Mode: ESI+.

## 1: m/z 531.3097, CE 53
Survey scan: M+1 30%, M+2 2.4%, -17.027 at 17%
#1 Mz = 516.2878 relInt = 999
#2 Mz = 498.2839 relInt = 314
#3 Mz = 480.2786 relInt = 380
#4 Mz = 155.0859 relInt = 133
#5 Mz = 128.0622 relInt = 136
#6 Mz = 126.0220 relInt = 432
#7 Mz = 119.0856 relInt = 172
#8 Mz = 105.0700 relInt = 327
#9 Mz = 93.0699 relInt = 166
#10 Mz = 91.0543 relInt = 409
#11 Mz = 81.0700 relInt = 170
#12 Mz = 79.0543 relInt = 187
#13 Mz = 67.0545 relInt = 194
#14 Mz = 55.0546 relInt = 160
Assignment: Tentative composition C26H47N2O7S+. Another ion of the same compound would help confirm this. Retention time: 5.9 min.

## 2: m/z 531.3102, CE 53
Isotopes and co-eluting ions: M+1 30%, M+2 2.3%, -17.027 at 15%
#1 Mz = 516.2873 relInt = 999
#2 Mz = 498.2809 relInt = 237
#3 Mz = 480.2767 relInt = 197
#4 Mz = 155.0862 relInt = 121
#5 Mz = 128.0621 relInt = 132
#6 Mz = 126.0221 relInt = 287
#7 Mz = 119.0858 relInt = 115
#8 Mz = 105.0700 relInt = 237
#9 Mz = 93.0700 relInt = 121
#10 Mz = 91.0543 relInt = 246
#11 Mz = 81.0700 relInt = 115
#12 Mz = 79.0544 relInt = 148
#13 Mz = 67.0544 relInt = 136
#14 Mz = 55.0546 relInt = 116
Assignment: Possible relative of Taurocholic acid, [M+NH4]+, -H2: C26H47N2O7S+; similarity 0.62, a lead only. Low-mass fragments fit 105.0700 C8H9+, 91.0543 C7H7+, 79.0544 C6H7+. Retention time: 6.0 min.

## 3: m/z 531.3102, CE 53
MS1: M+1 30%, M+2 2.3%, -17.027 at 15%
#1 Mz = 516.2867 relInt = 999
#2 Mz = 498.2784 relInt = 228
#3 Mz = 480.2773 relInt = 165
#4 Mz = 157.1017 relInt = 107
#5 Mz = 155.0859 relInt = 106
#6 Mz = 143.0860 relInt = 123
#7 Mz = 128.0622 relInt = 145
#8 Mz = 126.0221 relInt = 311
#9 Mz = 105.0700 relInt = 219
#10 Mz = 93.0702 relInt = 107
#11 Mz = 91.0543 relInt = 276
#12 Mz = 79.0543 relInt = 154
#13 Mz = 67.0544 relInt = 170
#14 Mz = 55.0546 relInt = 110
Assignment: Formula candidates: C26H47N2O7S+ 0.33. Low-mass fragments fit 105.0700 C8H9+, 91.0543 C7H7+, 67.0544 C5H7+. Retention time: 6.0 min.

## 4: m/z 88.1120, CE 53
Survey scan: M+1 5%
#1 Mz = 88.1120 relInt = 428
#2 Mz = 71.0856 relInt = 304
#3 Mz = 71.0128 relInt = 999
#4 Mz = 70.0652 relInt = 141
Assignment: Composition C5H14N+; not identified further. Retention time: 6.0 min.

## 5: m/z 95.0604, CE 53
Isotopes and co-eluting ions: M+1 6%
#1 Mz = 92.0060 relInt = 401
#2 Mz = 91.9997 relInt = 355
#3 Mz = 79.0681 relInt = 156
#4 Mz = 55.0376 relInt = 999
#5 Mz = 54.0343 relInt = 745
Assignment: Composition C5H7N2+; not identified further. This scan alone may not settle the call. Much of the strong signal is not assigned to this ion. Retention time: 6.0 min.

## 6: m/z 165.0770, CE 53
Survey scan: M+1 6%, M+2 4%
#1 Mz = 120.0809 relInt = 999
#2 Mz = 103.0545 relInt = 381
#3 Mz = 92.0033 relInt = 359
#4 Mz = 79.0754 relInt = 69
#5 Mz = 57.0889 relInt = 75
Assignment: Composition C7H9N4O+; not identified further. This scan alone may not settle the call. Much of the strong signal is not assigned to this ion. Retention time: 6.0 min.

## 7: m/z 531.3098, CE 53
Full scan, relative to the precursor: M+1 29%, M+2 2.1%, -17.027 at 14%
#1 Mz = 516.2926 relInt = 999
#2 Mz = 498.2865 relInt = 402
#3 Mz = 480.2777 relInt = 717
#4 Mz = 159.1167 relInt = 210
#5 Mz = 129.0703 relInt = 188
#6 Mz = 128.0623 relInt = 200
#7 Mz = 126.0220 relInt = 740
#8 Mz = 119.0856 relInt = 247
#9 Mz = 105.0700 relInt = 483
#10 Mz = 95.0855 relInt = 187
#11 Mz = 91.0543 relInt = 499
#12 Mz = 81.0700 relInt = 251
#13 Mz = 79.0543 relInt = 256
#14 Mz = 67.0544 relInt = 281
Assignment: Tentative composition C26H47N2O7S+. Another ion of the same compound would help confirm this. Retention time: 6.0 min.

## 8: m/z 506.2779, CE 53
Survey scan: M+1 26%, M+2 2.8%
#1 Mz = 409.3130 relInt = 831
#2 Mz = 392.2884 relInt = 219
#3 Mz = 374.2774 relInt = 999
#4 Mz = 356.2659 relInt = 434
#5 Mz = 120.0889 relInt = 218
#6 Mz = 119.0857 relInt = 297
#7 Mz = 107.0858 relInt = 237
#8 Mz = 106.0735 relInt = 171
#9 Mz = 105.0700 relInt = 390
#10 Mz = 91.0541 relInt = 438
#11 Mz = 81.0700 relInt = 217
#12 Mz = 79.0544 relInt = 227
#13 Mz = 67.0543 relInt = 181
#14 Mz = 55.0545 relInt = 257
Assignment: Low-mass fragments fit 119.0857 C9H11+, 105.0700 C8H9+, 91.0541 C7H7+. Retention time: 6.1 min.

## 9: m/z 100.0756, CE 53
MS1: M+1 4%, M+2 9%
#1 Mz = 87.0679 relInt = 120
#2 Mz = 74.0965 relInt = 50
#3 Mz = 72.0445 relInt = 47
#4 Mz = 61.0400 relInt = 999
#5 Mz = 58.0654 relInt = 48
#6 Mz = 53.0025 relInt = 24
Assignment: Likely formula C5H9NO ([M+H]+, ion C5H10NO+). Much of the strong signal is not assigned to this ion. Retention time: 6.2 min.

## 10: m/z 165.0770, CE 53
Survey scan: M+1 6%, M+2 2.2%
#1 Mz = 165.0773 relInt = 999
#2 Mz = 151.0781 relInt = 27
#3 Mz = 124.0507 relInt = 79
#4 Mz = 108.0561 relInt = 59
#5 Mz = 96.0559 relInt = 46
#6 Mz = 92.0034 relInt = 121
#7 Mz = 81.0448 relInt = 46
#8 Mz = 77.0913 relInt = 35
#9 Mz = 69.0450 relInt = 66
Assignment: Composition C7H9N4O+; not identified further. Retention time: 6.2 min.

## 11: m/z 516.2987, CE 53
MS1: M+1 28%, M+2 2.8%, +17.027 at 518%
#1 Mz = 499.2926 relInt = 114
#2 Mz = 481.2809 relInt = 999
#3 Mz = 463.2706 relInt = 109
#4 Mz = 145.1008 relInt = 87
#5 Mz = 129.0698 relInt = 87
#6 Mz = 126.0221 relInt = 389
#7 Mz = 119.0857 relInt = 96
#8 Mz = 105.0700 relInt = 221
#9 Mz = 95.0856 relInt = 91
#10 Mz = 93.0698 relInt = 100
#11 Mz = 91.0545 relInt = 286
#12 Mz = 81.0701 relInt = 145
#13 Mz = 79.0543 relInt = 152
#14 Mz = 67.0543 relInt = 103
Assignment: Composition C26H46NO7S+; not identified further. Likely class: Steroids and steroid derivatives. Retention time: 6.3 min.

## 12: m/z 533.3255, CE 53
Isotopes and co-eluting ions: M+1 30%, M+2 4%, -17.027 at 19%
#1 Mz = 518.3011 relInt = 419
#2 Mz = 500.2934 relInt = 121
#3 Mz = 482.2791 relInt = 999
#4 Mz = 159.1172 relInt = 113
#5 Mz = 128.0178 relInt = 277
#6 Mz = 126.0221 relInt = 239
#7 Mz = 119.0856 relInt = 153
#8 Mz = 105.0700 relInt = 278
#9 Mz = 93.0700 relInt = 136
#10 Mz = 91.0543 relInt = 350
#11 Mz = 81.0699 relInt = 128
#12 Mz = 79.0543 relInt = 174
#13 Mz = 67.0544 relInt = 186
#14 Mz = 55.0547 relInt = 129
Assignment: Tentative composition C26H49N2O7S+. Retention time: 6.3 min.

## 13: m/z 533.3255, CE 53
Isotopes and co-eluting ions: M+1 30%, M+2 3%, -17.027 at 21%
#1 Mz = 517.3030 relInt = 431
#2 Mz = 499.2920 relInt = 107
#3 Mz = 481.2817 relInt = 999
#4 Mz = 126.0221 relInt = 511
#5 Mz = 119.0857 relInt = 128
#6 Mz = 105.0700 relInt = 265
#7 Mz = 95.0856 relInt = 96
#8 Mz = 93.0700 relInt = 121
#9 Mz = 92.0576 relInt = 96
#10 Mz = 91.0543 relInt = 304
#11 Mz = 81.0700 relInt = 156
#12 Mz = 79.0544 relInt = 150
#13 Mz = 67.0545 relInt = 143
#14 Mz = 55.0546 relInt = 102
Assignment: Tentative composition C26H49N2O7S+. Retention time: 6.3 min.

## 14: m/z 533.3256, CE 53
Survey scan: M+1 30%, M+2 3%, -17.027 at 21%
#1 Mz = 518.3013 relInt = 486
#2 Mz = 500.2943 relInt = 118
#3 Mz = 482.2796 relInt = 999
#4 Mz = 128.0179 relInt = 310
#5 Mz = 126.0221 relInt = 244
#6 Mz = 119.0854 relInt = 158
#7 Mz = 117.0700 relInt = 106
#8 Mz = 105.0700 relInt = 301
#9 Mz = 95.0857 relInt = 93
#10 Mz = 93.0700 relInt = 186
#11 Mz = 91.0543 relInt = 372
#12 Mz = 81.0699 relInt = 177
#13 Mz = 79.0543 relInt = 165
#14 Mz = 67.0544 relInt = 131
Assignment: Tentative composition C26H49N2O7S+. Retention time: 6.3 min.

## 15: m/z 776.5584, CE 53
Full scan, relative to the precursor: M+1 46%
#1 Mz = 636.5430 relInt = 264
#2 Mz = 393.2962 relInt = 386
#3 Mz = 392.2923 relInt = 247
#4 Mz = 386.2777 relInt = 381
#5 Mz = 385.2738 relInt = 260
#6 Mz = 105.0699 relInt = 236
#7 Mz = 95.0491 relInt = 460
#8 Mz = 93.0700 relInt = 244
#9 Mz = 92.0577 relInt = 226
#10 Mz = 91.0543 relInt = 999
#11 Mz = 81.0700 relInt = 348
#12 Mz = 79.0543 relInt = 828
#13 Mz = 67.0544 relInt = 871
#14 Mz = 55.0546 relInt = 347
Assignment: Tentative composition C45H79NO7P+. Retention time: 6.5 min.

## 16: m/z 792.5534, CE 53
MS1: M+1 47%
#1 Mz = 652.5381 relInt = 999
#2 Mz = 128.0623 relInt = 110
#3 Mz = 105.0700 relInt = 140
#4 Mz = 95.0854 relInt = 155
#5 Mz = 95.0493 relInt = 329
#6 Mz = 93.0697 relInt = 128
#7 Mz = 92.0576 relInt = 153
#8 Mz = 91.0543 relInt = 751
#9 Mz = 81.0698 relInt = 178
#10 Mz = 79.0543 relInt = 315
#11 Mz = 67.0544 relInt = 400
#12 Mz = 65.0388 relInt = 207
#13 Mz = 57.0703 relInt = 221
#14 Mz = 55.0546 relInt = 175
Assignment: Tentative composition C45H79NO8P+. Retention time: 6.6 min.

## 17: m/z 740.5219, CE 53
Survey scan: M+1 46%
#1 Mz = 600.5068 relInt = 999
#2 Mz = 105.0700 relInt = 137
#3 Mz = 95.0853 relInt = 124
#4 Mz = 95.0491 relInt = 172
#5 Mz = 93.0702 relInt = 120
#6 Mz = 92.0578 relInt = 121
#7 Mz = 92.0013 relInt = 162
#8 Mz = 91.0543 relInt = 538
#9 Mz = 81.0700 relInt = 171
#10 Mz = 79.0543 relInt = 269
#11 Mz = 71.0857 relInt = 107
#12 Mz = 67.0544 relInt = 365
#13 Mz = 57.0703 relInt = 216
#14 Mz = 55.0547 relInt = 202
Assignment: Composition C41H75NO8P+; not identified further. Likely class: Glycerophospholipids. Retention time: 6.6 min.

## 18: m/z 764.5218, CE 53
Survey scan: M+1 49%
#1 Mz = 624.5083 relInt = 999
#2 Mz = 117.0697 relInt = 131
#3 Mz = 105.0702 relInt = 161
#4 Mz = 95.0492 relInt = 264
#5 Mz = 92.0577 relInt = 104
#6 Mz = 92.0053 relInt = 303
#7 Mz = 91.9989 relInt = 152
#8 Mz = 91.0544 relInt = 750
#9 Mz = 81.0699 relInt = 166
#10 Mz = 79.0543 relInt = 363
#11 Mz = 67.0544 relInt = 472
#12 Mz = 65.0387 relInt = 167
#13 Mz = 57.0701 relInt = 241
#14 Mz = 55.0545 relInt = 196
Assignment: Tentative composition C43H75NO8P+. Retention time: 6.6 min.

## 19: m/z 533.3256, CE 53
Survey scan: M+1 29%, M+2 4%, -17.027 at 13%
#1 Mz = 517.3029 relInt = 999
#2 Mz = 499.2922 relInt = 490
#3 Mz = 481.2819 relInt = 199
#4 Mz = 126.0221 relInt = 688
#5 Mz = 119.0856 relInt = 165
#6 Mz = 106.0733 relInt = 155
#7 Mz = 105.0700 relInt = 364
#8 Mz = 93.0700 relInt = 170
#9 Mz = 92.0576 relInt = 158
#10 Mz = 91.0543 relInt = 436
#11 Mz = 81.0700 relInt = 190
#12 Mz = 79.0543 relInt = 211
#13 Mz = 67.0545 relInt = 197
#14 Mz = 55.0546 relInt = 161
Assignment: Tentative composition C26H49N2O7S+. Retention time: 6.7 min.

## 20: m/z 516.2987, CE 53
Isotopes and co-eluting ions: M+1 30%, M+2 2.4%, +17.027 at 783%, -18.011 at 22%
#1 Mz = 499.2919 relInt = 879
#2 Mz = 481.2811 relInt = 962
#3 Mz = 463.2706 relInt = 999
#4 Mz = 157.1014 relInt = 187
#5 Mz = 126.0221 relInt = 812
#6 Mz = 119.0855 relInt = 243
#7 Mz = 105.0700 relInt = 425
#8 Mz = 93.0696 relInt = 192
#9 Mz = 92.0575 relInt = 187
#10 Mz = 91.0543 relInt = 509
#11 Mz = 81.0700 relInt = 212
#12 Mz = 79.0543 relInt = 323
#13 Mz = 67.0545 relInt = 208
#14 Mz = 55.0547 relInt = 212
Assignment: Composition C26H46NO7S+; not identified further. Likely class: Steroids and steroid derivatives. Retention time: 6.7 min.

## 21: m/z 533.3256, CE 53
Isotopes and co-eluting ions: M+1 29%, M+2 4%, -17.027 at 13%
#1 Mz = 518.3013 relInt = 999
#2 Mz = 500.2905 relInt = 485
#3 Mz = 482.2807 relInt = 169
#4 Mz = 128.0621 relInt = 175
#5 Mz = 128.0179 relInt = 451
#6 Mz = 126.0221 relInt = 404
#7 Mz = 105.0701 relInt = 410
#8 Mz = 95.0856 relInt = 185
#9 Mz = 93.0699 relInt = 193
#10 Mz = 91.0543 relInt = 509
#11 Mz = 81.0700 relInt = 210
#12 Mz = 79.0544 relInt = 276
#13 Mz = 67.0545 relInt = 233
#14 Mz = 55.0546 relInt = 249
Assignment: [M+NH4]+ of C26H45NO7S; a weak lead is Taurocholic acid, CC(CCC(=O)NCCS(=O)(=O)O)C1CCC2C3C(O)CC4CC(O)CCC4(C)C3CC(O)C12C or something close to it. Retention time: 6.7 min.

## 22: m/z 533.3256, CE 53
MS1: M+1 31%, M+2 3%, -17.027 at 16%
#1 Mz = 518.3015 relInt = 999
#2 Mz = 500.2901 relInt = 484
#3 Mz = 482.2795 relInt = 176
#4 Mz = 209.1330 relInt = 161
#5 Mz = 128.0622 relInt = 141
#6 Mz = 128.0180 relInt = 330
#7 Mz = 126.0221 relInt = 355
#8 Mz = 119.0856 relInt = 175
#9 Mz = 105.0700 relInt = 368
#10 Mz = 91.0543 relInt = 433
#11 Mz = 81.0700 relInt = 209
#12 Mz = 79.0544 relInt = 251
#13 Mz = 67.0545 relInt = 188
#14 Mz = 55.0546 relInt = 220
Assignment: [M+NH4]+ of C26H45NO7S; a weak lead is Taurocholic acid, CC(CCC(=O)NCCS(=O)(=O)O)C1CCC2C3C(O)CC4CC(O)CCC4(C)C3CC(O)C12C or something close to it. Retention time: 6.8 min.

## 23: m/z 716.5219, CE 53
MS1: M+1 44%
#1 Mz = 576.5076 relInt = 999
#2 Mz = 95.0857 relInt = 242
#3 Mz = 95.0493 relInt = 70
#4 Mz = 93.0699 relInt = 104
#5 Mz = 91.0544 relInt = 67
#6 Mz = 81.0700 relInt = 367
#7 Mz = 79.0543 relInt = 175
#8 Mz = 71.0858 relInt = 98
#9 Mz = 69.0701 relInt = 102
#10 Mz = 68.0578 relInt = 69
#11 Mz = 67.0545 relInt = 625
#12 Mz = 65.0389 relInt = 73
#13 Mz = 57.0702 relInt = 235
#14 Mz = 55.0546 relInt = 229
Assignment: Tentative composition C39H75NO8P+. Retention time: 6.8 min.

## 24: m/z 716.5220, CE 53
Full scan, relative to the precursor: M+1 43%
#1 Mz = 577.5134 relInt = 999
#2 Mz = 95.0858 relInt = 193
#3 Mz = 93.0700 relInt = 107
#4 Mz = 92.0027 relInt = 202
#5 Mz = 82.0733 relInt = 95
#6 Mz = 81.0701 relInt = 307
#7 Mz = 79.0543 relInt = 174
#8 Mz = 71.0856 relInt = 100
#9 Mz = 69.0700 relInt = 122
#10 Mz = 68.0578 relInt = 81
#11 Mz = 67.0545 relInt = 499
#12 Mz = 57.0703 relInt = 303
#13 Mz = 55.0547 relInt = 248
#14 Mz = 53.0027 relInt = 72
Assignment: Tentative composition C39H75NO8P+. Retention time: 6.8 min.

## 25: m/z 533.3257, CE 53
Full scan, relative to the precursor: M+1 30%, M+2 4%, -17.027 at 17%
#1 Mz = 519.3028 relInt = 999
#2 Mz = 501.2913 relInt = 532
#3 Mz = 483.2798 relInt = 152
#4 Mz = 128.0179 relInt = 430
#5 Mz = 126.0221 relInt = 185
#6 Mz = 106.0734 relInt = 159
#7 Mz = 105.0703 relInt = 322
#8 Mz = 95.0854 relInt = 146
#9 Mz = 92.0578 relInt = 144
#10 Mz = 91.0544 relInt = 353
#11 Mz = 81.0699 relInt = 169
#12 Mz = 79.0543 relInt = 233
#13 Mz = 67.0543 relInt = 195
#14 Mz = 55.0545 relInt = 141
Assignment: Likely formula C26H45NO7S ([M+NH4]+, ion C26H49N2O7S+). Another ion of the same compound would help confirm this. Retention time: 6.8 min.

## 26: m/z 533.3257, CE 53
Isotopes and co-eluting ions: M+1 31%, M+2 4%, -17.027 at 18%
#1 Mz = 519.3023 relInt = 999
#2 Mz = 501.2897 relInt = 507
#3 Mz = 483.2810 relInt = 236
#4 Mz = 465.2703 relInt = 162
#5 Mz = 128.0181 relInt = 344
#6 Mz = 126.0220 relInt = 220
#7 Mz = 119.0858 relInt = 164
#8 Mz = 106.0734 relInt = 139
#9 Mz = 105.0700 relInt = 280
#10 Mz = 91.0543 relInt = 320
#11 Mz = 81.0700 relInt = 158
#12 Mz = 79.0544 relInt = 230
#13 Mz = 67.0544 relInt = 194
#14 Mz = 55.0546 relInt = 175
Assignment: Composition C26H49N2O7S+; not identified further. Likely class: Steroids and steroid derivatives. Another ion of the same compound would help confirm this. Retention time: 6.9 min.

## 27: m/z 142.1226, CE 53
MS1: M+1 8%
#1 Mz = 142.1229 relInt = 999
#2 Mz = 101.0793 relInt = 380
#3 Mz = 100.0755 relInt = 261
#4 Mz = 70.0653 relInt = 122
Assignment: Composition C8H16NO+; not identified further. Retention time: 7.0 min.

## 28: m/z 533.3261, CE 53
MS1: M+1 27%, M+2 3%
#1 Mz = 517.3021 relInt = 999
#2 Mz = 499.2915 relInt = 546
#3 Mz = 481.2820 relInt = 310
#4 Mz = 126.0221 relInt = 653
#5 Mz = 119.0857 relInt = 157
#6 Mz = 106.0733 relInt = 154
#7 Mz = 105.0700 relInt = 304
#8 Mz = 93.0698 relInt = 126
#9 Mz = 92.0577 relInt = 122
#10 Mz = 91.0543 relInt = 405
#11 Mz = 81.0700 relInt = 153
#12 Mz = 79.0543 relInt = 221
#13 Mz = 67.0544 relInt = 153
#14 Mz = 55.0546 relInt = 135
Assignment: Tentative composition C26H49N2O7S+. Retention time: 7.1 min.

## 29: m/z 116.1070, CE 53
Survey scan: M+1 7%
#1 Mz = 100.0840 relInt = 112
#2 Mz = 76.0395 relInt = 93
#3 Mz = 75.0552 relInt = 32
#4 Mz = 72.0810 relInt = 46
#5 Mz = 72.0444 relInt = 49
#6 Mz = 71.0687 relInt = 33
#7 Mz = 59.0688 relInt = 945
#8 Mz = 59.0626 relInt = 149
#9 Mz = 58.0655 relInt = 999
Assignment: Composition C6H14NO+; not identified further. Much of the strong signal is not assigned to this ion. Retention time: 7.1 min.

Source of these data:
Mass spectrometer: Thermo Q Exactive Orbitrap
Study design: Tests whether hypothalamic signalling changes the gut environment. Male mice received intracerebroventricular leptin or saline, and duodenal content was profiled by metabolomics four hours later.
Run type: pooled QC
This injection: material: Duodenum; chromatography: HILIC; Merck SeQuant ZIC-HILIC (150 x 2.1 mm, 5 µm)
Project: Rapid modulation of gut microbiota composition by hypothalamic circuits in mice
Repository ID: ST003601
